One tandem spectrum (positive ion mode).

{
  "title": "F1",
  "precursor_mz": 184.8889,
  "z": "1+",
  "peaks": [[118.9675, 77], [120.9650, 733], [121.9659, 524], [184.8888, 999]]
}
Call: Reads as inorganic or metal-containing ion. A better scan would help confirm this. (p = 0.78). Elutes at 11.8 min.

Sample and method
Organism or sample type: Rattus
MS platform: Q Exactive
Preparation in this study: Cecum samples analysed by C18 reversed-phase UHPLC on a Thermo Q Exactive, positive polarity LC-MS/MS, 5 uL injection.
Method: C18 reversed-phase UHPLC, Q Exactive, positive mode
Material: cecum
Project: SEED - Rat Cecum
Tags: SEED, CMI, rat, cecum
